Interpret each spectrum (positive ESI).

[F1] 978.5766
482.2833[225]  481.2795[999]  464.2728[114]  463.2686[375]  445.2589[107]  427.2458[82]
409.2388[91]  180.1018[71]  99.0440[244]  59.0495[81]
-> C52H84NO16+; most likely C26H40O8 as [2M+NH4]+. No structure assigned. Another ion of the same compound would help confirm this. (p = 0.74). RT = 3.6 min.
Annotated peaks: 59.0495 = C3H7O+ | 99.0440 = C5H7O2+ | 180.1018 = C10H14NO2+ | 409.2388 = C26H33O4+ | 445.2589 = C26H37O6+ | 463.2686 = C26H39O7+ | 481.2795 = C26H41O8+

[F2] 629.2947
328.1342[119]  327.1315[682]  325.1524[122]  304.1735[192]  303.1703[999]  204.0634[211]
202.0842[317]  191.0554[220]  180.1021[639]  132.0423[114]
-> Tentative composition C33H42N4NaO7+. (p = 0.56). RT = 3.6 min.
Annotated peaks: 132.0423 = C6H7NNaO+ | 180.1021 = C10H14NO2+ | 191.0554 = C7H11O6+ | 202.0842 = C10H13NNaO2+ | 204.0634 = C9H11NNaO3+ | 303.1703 = C17H23N2O3+ | 325.1524 = C17H22N2NaO3+

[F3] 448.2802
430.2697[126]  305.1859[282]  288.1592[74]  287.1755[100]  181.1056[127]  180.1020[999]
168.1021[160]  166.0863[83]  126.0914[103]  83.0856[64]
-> Tentative composition C24H38N3O5+. (p = 0.61). RT = 3.7 min.
Annotated peaks: 83.0856 = C6H11+ | 126.0914 = C7H12NO+ | 166.0863 = C9H12NO2+ | 168.1021 = C9H14NO2+ | 180.1020 = C10H14NO2+ | 287.1755 = C17H23N2O2+ | 288.1592 = C17H22NO3+ | 305.1859 = C17H25N2O3+ | 430.2697 = C24H36N3O4+ (loss of H2O)

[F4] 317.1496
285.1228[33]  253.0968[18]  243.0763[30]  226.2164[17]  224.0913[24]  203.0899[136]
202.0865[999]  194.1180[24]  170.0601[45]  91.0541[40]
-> [M+H]+ of C17H20N2O4; best candidate, uncertain: COC(=O)C1=C(C)NC(C)=C(C(=O)OC)C1c1ccccc1N. (p = 0.50). RT = 3.9 min.
Chance of each structure for C17H20N2O4 [M+H]+: COC(=O)C1=C(C)NC(C)=C(C(=O)OC)C1c1ccccc1N (50%) | not listed (50%)
Annotated peaks: 170.0601 = C11H8NO+ | 202.0865 = C12H12NO2+

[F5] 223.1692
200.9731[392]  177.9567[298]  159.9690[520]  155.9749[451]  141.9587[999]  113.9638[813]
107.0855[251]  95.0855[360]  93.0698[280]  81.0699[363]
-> Tentative composition C14H23O2+. Much of the strong signal is not assigned to this ion. RT = 4.6 min

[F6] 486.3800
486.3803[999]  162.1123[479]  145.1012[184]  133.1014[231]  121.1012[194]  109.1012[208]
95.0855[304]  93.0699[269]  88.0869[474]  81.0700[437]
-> Tentative composition C27H52NO6+. Another ion of the same compound would help confirm this. (p = 0.59). RT = 4.4 min.
Annotated peaks: 81.0700 = C6H9+ | 93.0699 = C7H9+ | 95.0855 = C7H11+ | 109.1012 = C8H13+ | 121.1012 = C9H13+ | 133.1014 = C10H13+ | 145.1012 = C11H13+ | 162.1123 = C7H16NO3+ | 486.3803 = precursor

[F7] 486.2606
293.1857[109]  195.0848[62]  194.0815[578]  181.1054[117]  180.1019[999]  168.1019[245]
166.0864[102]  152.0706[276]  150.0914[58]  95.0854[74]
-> C26H36N3O6+; most likely C26H35N3O6 as [M+H]+. No structure assigned. (p = 0.78). RT = 3.8 min.
Chance of each structure for C26H35N3O6 [M+H]+: CCC1C(=O)NC(Cc2[nH]c(Cc3[nH]c(C=O)c(C)c3CCC(=O)O)c(CCC(=O)O)c2C)C1C (in silico) (12%) | not listed (88%)
Annotated peaks: 95.0854 = C7H11+ | 150.0914 = C9H12NO+ | 152.0706 = C8H10NO2+ | 166.0864 = C9H12NO2+ | 168.1019 = C9H14NO2+ | 180.1019 = C10H14NO2+ | 194.0815 = C10H12NO3+ | 293.1857 = C16H25N2O3+

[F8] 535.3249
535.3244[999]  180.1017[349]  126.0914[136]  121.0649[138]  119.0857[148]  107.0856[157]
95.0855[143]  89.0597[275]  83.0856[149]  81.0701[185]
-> By mass alone: 126.0914 C7H12NO+, 121.0649 C8H9O+, 119.0857 C9H11+, 107.0856 C8H11+, 95.0855 C7H11+, 89.0597 C4H9O2+, 83.0856 C6H11+, 81.0701 C6H9+. Commonly read as 89.0597 (polyethylene glycol unit), though other structures fit. Formula: undetermined. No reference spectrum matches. RT = 3.8 min

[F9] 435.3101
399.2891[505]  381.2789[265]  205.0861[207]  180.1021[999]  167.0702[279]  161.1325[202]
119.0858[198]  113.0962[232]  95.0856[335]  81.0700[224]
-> Tentative composition C26H43O5+. (p = 0.70). RT = 3.6 min.
Annotated peaks: 81.0700 = C6H9+ | 95.0856 = C7H11+ | 113.0962 = C7H13O+ | 119.0858 = C9H11+ | 161.1325 = C12H17+ | 167.0702 = C9H11O3+ | 205.0861 = C12H13O3+ | 381.2789 = C26H37O2+ (loss of 3 H2O) | 399.2891 = C26H39O3+ (loss of 2 H2O)

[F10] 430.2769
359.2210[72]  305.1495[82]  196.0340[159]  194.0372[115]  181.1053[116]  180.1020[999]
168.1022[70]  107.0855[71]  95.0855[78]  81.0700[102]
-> By mass alone: 107.0855 C8H11+, 95.0855 C7H11+, 81.0700 C6H9+. Candidate ion formulas, none certain: C26H40NO2S+, score 0.09. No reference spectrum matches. RT = 3.8 min

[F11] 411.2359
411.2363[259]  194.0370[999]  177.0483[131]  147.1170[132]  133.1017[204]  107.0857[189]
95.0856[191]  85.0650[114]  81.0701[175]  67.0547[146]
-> By mass alone: 147.1170 C11H15+, 133.1017 C10H13+, 107.0857 C8H11+, 95.0856 C7H11+, 85.0650 C5H9O+, 81.0701 C6H9+, 67.0547 C5H7+. Candidate ion formulas, none certain: C22H35O7+, score 0.16; C20H36NaO7+, score 0.15. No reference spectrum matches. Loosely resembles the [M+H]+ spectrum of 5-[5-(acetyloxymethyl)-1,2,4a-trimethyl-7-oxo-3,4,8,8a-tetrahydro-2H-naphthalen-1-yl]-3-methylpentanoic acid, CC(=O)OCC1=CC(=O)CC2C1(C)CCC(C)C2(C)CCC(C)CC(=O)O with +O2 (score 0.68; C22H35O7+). RT = 3.6 min

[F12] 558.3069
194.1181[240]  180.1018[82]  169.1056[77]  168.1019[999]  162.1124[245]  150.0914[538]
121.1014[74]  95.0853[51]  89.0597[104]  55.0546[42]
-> Candidate ion formulas, none certain: C31H44NO8+, score 0.69. Assuming C31H44NO8+: fragments: 194.1181 C11H16NO2+, 180.1018 C10H14NO2+, 168.1019 C9H14NO2+, 162.1124 C7H16NO3+, 150.0914 C9H12NO+, 121.1014 C9H13+, 95.0853 C7H11+, 55.0546 C4H7+. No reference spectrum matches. RT = 3.7 min

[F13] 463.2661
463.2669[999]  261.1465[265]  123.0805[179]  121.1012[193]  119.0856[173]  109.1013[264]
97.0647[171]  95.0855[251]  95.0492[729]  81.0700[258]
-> By mass alone: 123.0805 C8H11O+, 121.1012 C9H13+, 119.0856 C9H11+, 109.1013 C8H13+, 97.0647 C6H9O+, 95.0855 C7H11+, 95.0492 C6H7O+, 81.0700 C6H9+. Formula: undetermined. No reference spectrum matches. RT = 4.0 min

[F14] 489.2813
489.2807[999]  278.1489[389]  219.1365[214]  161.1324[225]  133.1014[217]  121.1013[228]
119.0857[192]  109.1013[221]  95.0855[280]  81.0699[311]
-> By mass alone: 161.1324 C12H17+, 133.1014 C10H13+, 121.1013 C9H13+, 119.0857 C9H11+, 109.1013 C8H13+, 95.0855 C7H11+, 81.0699 C6H9+. Formula: undetermined. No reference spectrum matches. RT = 3.8 min

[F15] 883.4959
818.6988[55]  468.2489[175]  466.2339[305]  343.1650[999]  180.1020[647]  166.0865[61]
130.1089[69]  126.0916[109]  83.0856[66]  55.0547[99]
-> By mass alone: 126.0916 C7H12NO+, 83.0856 C6H11+, 55.0547 C4H7+. Formula: undetermined. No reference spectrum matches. RT = 3.8 min

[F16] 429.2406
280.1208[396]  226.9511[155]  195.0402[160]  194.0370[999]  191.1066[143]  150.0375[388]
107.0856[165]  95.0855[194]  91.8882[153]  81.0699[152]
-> By mass alone: 107.0856 C8H11+, 95.0855 C7H11+, 81.0699 C6H9+. Formula: undetermined. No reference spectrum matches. RT = 4.6 min

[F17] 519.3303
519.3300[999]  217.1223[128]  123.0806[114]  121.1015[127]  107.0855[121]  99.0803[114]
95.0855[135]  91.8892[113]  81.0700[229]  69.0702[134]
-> Tentative composition C30H47O7+. (p = 0.74). RT = 4.6 min.
Chance of each structure for C30H46O7 [M+H]+: Cucurbitacin F, CC(C)(O)C=CC(=O)C(C)(O)C1C(O)CC2(C)C3CC=C4C(CC(O)C(O)C4(C)C)C3(C)C(=O)CC12C (25%) | not listed (75%)
Annotated peaks: 69.0702 = C5H9+ | 81.0700 = C6H9+ | 95.0855 = C7H11+ | 99.0803 = C6H11O+ | 107.0855 = C8H11+ | 121.1015 = C9H13+ | 123.0806 = C8H11O+ | 217.1223 = C14H17O2+ | 519.3300 = precursor

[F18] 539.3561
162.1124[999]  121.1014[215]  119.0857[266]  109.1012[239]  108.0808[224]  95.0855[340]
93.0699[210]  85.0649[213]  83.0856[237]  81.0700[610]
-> By mass alone: 162.1124 C7H16NO3+, 121.1014 C9H13+, 119.0857 C9H11+, 109.1012 C8H13+, 108.0808 C7H10N+, 95.0855 C7H11+, 93.0699 C7H9+, 85.0649 C5H9O+, 83.0856 C6H11+, 81.0700 C6H9+. Formula: undetermined. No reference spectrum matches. RT = 3.9 min

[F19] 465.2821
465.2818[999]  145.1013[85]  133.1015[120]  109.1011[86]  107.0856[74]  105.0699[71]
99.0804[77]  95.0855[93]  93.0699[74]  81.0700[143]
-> By mass alone: 145.1013 C11H13+, 133.1015 C10H13+, 109.1011 C8H13+, 107.0856 C8H11+, 105.0699 C8H9+, 99.0804 C6H11O+, 95.0855 C7H11+, 93.0699 C7H9+, 81.0700 C6H9+. Candidate ion formulas, none certain: C24H42NaO7+, score 0.25. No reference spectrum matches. RT = 4.1 min

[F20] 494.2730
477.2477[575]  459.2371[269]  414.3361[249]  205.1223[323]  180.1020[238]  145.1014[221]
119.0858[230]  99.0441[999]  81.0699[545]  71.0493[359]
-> Tentative composition C26H40NO8+. Another ion of the same compound would help confirm this. (p = 0.69). RT = 3.6 min.
Annotated peaks: 71.0493 = C4H7O+ | 81.0699 = C6H9+ | 99.0441 = C5H7O2+ | 119.0858 = C9H11+ | 145.1014 = C11H13+ | 180.1020 = C10H14NO2+ | 205.1223 = C13H17O2+ | 459.2371 = C26H35O7+ (loss of H2O + NH3) | 477.2477 = C26H37O8+ (loss of NH3)

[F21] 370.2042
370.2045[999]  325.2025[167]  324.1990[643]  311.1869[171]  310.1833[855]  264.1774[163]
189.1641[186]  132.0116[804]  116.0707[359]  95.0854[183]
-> C19H32NO4S+; most likely C19H31NO4S as [M+H]+. No structure assigned. (p = 0.87). RT = 4.2 min.
Annotated peaks: 95.0854 = C7H11+ | 116.0707 = C5H10NO2+ | 132.0116 = C4H6NO2S+ | 189.1641 = C14H21+ | 264.1774 = C16H26NS+ | 310.1833 = C17H28NO2S+ (loss of C2H4O2) | 324.1990 = C18H30NO2S+ (loss of CH2O2) | 370.2045 = precursor

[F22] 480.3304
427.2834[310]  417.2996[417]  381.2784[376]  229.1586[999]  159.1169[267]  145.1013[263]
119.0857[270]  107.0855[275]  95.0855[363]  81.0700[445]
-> Tentative composition C27H46NO6+. (p = 0.82). RT = 3.9 min.
Annotated peaks: 81.0700 = C6H9+ | 95.0855 = C7H11+ | 107.0855 = C8H11+ | 119.0857 = C9H11+ | 145.1013 = C11H13+ | 159.1169 = C12H15+ | 229.1586 = C16H21O+ | 381.2784 = C26H37O2+ (loss of CH9NO4) | 417.2996 = C26H41O4+ (loss of CH5NO2) | 427.2834 = C27H39O4+ (loss of 2 H2O + NH3)

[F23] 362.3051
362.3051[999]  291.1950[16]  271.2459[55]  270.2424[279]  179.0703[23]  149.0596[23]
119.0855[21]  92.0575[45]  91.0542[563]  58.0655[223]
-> Likely C[N+](C)(CCCCCCCCCCCCCC(=O)O)Cc1ccccc1 or a close isomer (C23H40NO2, [M]+). (p = 0.76). RT = 4.2 min.
Chance of each structure for C23H40NO2 [M]+: C[N+](C)(CCCCCCCCCCCCCC(=O)O)Cc1ccccc1 (76%) | not listed (24%)
Annotated peaks: 58.0655 = C3H8N+ | 91.0542 = C7H7+ | 149.0596 = C9H9O2+ | 270.2424 = C16H32NO2+ (loss of C7H8) | 362.3051 = precursor

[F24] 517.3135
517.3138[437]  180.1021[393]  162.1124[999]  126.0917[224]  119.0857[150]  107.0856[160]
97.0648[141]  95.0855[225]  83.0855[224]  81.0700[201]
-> By mass alone: 162.1124 C7H16NO3+, 126.0917 C7H12NO+, 119.0857 C9H11+, 107.0856 C8H11+, 97.0648 C6H9O+, 95.0855 C7H11+, 83.0855 C6H11+, 81.0700 C6H9+. Candidate ion formulas, none certain: C25H45N2O9+, score 0.11. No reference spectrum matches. RT = 4.0 min

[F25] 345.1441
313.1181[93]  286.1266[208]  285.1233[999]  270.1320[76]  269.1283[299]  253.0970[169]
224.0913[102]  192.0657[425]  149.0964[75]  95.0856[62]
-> C18H21N2O5+; most likely C18H20N2O5 as [M+H]+. No structure assigned. (p = 0.79). RT = 3.8 min.
Chance of each structure for C18H20N2O5 [M+H]+: COC(=O)C1=C(C)N=C(C)C(C(=O)OC)C1c1ccccc1NC=O (in silico) (11%) | not listed (89%)
Annotated peaks: 95.0856 = C7H11+ | 149.0964 = C10H13O+ | 192.0657 = C10H10NO3+ | 224.0913 = C11H14NO4+ | 253.0970 = C15H13N2O2+ (loss of C3H8O3) | 269.1283 = C16H17N2O2+ (loss of C2H4O3) | 285.1233 = C16H17N2O3+ (loss of C2H4O2) | 313.1181 = C17H17N2O4+ (loss of CH4O)

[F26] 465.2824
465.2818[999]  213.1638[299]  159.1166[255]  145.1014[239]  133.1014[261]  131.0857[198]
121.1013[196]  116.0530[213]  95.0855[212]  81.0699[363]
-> By mass alone: 159.1166 C12H15+, 145.1014 C11H13+, 133.1014 C10H13+, 131.0857 C10H11+, 121.1013 C9H13+, 95.0855 C7H11+, 81.0699 C6H9+. Formula: undetermined. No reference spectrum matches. RT = 3.7 min

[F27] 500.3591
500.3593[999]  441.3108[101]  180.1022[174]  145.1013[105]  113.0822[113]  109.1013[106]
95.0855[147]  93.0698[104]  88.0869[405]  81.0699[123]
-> Tentative composition C27H50NO7+. This scan alone may not settle the call. (p = 0.56). RT = 3.8 min.
Annotated peaks: 81.0699 = C6H9+ | 93.0698 = C7H9+ | 95.0855 = C7H11+ | 109.1013 = C8H13+ | 145.1013 = C11H13+ | 180.1022 = C10H14NO2+ | 441.3108 = C24H43NO6+• | 500.3593 = precursor

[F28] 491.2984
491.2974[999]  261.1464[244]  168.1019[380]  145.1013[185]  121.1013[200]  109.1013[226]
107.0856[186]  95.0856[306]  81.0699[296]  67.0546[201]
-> By mass alone: 145.1013 C11H13+, 121.1013 C9H13+, 109.1013 C8H13+, 107.0856 C8H11+, 95.0856 C7H11+, 81.0699 C6H9+, 67.0546 C5H7+. Formula: undetermined. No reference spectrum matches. RT = 4.3 min

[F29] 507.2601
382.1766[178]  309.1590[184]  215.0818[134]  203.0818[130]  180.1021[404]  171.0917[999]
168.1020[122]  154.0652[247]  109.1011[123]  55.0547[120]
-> Tentative composition C28H35N4O5+. (p = 0.54). RT = 3.6 min.
Annotated peaks: 55.0547 = C4H7+ | 109.1011 = C8H13+ | 154.0652 = C11H8N+ | 168.1020 = C9H14NO2+ | 171.0917 = C11H11N2+ | 180.1021 = C10H14NO2+ | 203.0818 = C11H11N2O2+ | 215.0818 = C12H11N2O2+ | 309.1590 = C19H21N2O2+ | 382.1766 = C21H24N3O4+

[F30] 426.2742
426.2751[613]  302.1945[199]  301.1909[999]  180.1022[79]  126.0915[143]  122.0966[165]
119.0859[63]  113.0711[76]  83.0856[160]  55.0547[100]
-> By mass alone: 126.0915 C7H12NO+, 122.0966 C8H12N+, 119.0859 C9H11+, 113.0711 C5H9N2O+, 83.0856 C6H11+, 55.0547 C4H7+. Candidate ion formulas, none certain: C25H36N3O3+, score 0.22. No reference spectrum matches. RT = 3.6 min

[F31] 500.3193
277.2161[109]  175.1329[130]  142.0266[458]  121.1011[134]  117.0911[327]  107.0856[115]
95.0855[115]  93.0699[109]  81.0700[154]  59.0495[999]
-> By mass alone: 121.1011 C9H13+, 117.0911 C6H13O2+, 107.0856 C8H11+, 95.0855 C7H11+, 93.0699 C7H9+, 81.0700 C6H9+, 59.0495 C3H7O+. Formula: undetermined. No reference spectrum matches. RT = 4.0 min

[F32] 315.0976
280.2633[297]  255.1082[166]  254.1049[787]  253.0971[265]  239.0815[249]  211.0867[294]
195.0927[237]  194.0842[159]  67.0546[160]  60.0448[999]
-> Tentative composition C16H15N2O5+. (p = 0.71). RT = 4.4 min.
Chance of each structure for C16H16N2O6 [M+H-H2O]+: COC(=O)C1=C(C)NC(C)=C(C(=O)O)C1c1ccccc1[N+](=O)[O-] (30%) | not listed (70%)
Annotated peaks: 60.0448 = C2H6NO+ | 67.0546 = C5H7+ | 194.0842 = C13H10N2+• | 195.0927 = C13H11N2+ | 211.0867 = C13H11N2O+ | 239.0815 = C14H11N2O2+ (loss of C2H4O3) | 253.0971 = C15H13N2O2+ (loss of CH2O3) | 254.1049 = C15H14N2O2+•

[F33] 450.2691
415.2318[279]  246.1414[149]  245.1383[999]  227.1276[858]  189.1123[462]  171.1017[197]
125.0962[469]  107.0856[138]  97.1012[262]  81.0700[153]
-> Tentative composition C21H40NO9+. RT = 4.0 min.
Annotated peaks: 81.0700 = C6H9+ | 97.1012 = C7H13+ | 107.0856 = C8H11+ | 125.0962 = C8H13O+ | 171.1017 = C9H15O3+ | 189.1123 = C9H17O4+ | 227.1276 = C12H19O4+ | 245.1383 = C12H21O5+ | 415.2318 = C21H35O8+ (loss of H2O + NH3)

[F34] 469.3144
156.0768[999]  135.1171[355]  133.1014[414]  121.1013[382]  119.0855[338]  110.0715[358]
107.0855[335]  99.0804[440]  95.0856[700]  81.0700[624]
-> Tentative composition C26H45O7+. Another ion of the same compound would help confirm this. (p = 0.66). RT = 4.5 min.
Annotated peaks: 81.0700 = C6H9+ | 95.0856 = C7H11+ | 99.0804 = C6H11O+ | 107.0855 = C8H11+ | 119.0855 = C9H11+ | 121.1013 = C9H13+ | 133.1014 = C10H13+ | 135.1171 = C10H15+

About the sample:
Source: Homo sapiens
MS platform: Q Exactive
Run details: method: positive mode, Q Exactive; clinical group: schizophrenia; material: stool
Dataset: Schizophrenia and aging study
Repository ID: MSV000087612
